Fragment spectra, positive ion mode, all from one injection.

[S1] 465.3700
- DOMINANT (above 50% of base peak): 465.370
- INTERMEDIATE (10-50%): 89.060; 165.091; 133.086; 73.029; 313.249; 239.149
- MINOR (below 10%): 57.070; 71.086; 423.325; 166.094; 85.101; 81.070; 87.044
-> Tentative composition C30H50NaO2+. Another ion of the same compound would help confirm this. Confidence 0.71. Observed at 5.8 min.
Fragment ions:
57.070 C4H9+
71.086 C5H11+
73.029 C3H5O2+
81.070 C6H9+
85.101 C6H13+
87.044 C4H7O2+
165.091 C10H13O2+
313.249 C20H34NaO+ (loss of C10H16O)
423.325 C27H44NaO2+ (loss of C3H6)
465.370 C30H50NaO2+ precursor

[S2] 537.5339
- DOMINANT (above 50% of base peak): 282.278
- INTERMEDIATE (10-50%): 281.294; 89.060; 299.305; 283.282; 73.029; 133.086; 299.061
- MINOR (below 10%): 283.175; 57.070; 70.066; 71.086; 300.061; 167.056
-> [M+H]+ of C34H68N2O2; a weak lead is N-[2-(hexadecanoylamino)ethyl]hexadecanamide, CCCCCCCCCCCCCCCC(=O)NCCNC(=O)CCCCCCCCCCCCCCC or something close to it. Likely class: Fatty Acyls. Confidence 0.67. Observed at 5.8 min.
Chance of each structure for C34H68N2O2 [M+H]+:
N-[2-(hexadecanoylamino)ethyl]hexadecanamide, CCCCCCCCCCCCCCCC(=O)NCCNC(=O)CCCCCCCCCCCCCCC 67%
2-hexyl-N-[2-(2-hexyldecanoylamino)ethyl]decanamide, CCCCCCCCC(CCCCCC)C(=O)NCCNC(=O)C(CCCCCC)CCCCCCCC 5%
not listed 28%
Fragment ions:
57.070 C4H9+
70.066 C4H8N+
71.086 C5H11+
73.029 C3H5O2+
281.294 C18H37N2+
282.278 C18H36NO+
299.305 C18H39N2O+

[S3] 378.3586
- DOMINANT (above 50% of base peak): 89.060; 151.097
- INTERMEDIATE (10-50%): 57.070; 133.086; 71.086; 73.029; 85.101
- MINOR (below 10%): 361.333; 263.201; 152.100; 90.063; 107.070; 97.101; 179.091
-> [M+NH4]+ of C21H44O4; a weak lead is 2-[2-(2-pentadecoxyethoxy)ethoxy]ethanol, CCCCCCCCCCCCCCCOCCOCCOCCO or something close to it. Likely class: Organooxygen compounds. Confidence 0.63. Observed at 5.8 min.
Chance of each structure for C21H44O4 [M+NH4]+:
2-[2-(2-pentadecoxyethoxy)ethoxy]ethanol, CCCCCCCCCCCCCCCOCCOCCOCCO 63%
not listed 37%
Fragment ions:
57.070 C4H9+
71.086 C5H11+
73.029 C3H5O2+
85.101 C6H13+
151.097 C6H15O4+
361.333 C21H45O4+ (loss of NH3)

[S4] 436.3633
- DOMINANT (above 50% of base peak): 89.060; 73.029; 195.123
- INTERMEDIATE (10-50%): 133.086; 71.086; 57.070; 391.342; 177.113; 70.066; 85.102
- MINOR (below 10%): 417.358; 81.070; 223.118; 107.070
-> C23H50NO6+; most likely C23H46O6 as [M+NH4]+. No structure assigned. Likely class: Carboxylic acids and derivatives. Confidence 0.89. Observed at 5.8 min.
Chance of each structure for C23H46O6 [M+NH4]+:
CCCCCCCCCCCCCCOCCOCCOCCOCCOC=O (in silico) 21%
not listed 79%
Fragment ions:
57.070 C4H9+
71.086 C5H11+
73.029 C3H5O2+
81.070 C6H9+
85.102 C6H13+
107.070 C4H11O3+
195.123 C8H19O5+
223.118 C9H19O6+
391.342 C22H47O5+ (loss of CH3NO)

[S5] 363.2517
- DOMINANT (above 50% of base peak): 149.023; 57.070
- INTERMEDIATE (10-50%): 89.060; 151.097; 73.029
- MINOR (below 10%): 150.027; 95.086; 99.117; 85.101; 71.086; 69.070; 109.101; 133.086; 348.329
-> [M+H]+ of C22H34O4; a weak lead is Diheptyl phthalate, CCCCCCCOC(=O)c1ccccc1C(=O)OCCCCCCC or something close to it. Likely class: Benzene and substituted derivatives. Confidence 0.62. Observed at 5.8 min.
Chance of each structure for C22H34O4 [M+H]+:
Diisoheptyl phthalate, CC(C)CCCCOC(=O)c1ccccc1C(=O)OCCCCC(C)C 30%
Diheptyl phthalate, CCCCCCCOC(=O)c1ccccc1C(=O)OCCCCCCC 13%
bis(4,4-dimethylpentyl) benzene-1,2-dicarboxylate, CC(C)(C)CCCOC(=O)c1ccccc1C(=O)OCCCC(C)(C)C 8%
bis(2-ethylpentyl) benzene-1,2-dicarboxylate, CCCC(CC)COC(=O)c1ccccc1C(=O)OCC(CC)CCC 5%
bis(4-methylhexyl) benzene-1,2-dicarboxylate, CCC(C)CCCOC(=O)c1ccccc1C(=O)OCCCC(C)CC 5%
not listed 39%
Fragment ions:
57.070 C4H9+
73.029 C3H5O2+
95.086 C7H11+
99.117 C7H15+
149.023 C8H5O3+
151.097 C6H15O4+

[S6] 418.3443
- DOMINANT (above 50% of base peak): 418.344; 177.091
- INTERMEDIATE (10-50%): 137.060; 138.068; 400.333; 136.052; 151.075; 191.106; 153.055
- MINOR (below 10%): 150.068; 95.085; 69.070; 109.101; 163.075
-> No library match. Tentative formulas, best first: C23H49NO3P+ (96% of fragment height). Losses from the precursor: H2O to 400.333. Low-mass fragments fit 109.101 C8H13+, 95.085 C7H11+, 69.070 C5H9+. Observed at 5.8 min.

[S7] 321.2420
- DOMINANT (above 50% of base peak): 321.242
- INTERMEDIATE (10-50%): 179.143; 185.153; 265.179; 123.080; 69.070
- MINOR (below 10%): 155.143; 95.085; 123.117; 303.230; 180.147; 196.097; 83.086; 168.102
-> Composition C20H33O3+; not identified further. A better scan would help confirm this. Confidence 0.96. Observed at 5.9 min.
Fragment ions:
69.070 C5H9+
83.086 C6H11+
95.085 C7H11+
123.080 C8H11O+ (loss of C12H22O2)
123.117 C9H15+ (loss of C11H18O3)
155.143 C10H19O+ (loss of C10H14O2)
179.143 C12H19O+ (loss of C8H14O2)
185.153 C11H21O2+ (loss of C9H12O)
265.179 C16H25O3+ (loss of C4H8)
303.230 C20H31O2+ (loss of H2O)
321.242 C20H33O3+ precursor

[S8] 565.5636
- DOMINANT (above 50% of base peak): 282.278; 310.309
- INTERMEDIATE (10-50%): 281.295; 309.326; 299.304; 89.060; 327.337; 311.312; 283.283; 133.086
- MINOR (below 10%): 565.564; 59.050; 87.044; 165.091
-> [M+H]+ of C36H72N2O2; probably N-[2-(hexadecanoylamino)ethyl]octadecanamide, CCCCCCCCCCCCCCCCCC(=O)NCCNC(=O)CCCCCCCCCCCCCCC or a near isomer. Confidence 0.71. Observed at 5.8 min.
Chance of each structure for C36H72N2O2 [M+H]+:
N-[2-(hexadecanoylamino)ethyl]octadecanamide, CCCCCCCCCCCCCCCCCC(=O)NCCNC(=O)CCCCCCCCCCCCCCC 71%
not listed 29%
Fragment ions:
59.050 C3H7O+
87.044 C4H7O2+
165.091 C10H13O2+
281.295 C18H37N2+
282.278 C18H36NO+
299.304 C18H39N2O+
309.326 C20H41N2+
310.309 C20H40NO+
327.337 C20H43N2O+
565.564 C36H73N2O2+ precursor

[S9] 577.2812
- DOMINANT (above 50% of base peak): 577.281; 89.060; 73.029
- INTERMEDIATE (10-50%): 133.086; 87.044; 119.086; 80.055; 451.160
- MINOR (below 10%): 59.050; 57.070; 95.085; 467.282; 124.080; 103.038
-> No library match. No confident formula. Low-mass fragments fit 119.086 C9H11+, 103.038 C4H7O3+, 95.085 C7H11+, 89.060 C4H9O2+, 87.044 C4H7O2+, 73.029 C3H5O2+, 59.050 C3H7O+, 57.070 C4H9+. Often a marker: 89.060 (polyethylene glycol unit); isomers are possible. Observed at 5.8 min.

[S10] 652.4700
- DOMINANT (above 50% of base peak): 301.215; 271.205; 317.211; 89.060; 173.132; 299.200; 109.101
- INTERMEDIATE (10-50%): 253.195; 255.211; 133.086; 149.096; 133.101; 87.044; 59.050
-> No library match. No confident formula. Low-mass fragments fit 173.132 C13H17+, 109.101 C8H13+, 89.060 C4H9O2+, 87.044 C4H7O2+, 59.050 C3H7O+. Often a marker: 89.060 (polyethylene glycol unit); isomers are possible. Observed at 5.8 min.

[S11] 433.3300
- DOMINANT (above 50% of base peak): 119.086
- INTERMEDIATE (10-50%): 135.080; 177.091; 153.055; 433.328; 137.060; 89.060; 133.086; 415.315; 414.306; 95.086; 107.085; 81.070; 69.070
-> Tentative composition C27H45O4+. A better scan would help confirm this. Confidence 0.87. Observed at 5.8 min.
Fragment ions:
69.070 C5H9+
81.070 C6H9+
95.086 C7H11+
107.085 C8H11+
119.086 C9H11+
135.080 C9H11O+
137.060 C8H9O2+
153.055 C8H9O3+
177.091 C11H13O2+
433.328 C27H45O4+ precursor

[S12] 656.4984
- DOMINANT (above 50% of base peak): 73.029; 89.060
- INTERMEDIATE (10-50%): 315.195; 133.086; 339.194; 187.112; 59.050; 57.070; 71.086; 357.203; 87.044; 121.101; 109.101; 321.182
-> C33H70NO11+; most likely C33H66O11 as [M+NH4]+. No structure assigned. A better scan would help confirm this. Confidence 0.73. Observed at 5.8 min.
Fragment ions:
57.070 C4H9+
59.050 C3H7O+
71.086 C5H11+
73.029 C3H5O2+
87.044 C4H7O2+
89.060 C4H9O2+
109.101 C8H13+
187.112 C13H15O+
315.195 C20H27O3+
339.194 C22H27O3+

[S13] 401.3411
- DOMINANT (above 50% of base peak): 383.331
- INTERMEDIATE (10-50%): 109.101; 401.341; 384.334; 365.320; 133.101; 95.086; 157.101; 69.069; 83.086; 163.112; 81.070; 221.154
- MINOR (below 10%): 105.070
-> C27H45O2+; most likely C27H44O2 as [M+H]+. No structure assigned. Likely class: Steroids and steroid derivatives. Confidence 0.85. Observed at 5.8 min.
Chance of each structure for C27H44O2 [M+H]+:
7-Oxocholesterol, CC(C)CCCC(C)C1CCC2C3C(=O)C=C4CC(O)CCC4(C)C3CCC12C 30%
alfacalcidol, C=C1C(=CC=C2CCCC3(C)C2CCC3C(C)CCCC(C)C)CC(O)CC1O 10%
Colestolone, CC(C)CCCC(C)C1CC(=O)C2=C3CCC4CC(O)CCC4(C)C3CCC21C 9%
cholesta-5,7-dien-3beta,25-diol, CC(CCCC(C)(C)O)C1CCC2C3=CC=C4CC(O)CCC4(C)C3CCC21C 7%
cholesta-5,7-dien-3beta,24S-diol, CC(C)C(O)CCC(C)C1CCC2C3=CC=C4CC(O)CCC4(C)C3CCC21C 6%
not listed 38%
Fragment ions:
69.069 C5H9+
81.070 C6H9+
83.086 C6H11+
95.086 C7H11+
105.070 C8H9+
109.101 C8H13+
157.101 C12H13+
163.112 C11H15O+
221.154 C14H21O2+ (loss of C13H24)
365.320 C27H41+ (loss of 2 H2O)
383.331 C27H43O+ (loss of H2O)
401.341 C27H45O2+ precursor

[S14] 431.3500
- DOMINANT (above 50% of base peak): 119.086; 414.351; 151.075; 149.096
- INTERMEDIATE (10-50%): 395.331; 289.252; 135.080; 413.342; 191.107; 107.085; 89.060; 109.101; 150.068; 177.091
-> Composition C28H47O3+; not identified further. A better scan would help confirm this. Confidence 0.93. Observed at 5.8 min.
Fragment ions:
107.085 C8H11+
109.101 C8H13+
119.086 C9H11+
135.080 C9H11O+
149.096 C10H13O+
150.068 C9H10O2+•
151.075 C9H11O2+
177.091 C11H13O2+
191.107 C12H15O2+
289.252 C20H33O+ (loss of C8H14O2)
395.331 C28H43O+ (loss of 2 H2O)
413.342 C28H45O2+ (loss of H2O)
414.351 C28H46O2+•

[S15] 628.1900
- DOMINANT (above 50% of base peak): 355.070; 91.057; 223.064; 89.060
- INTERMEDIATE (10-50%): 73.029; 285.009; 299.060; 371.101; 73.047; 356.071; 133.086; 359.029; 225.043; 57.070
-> Reads as siloxane background ion. Confidence 0.95. Observed at 5.8 min.

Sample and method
Organism: Rattus norvegicus
Acquired on: Q Exactive
Study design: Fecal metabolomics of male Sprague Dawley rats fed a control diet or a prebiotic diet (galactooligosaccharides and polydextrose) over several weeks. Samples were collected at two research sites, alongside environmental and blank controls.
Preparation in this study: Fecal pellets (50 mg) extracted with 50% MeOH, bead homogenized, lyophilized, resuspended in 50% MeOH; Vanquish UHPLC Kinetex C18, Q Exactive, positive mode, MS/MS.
Material: feces
Project: ONR RatStudy
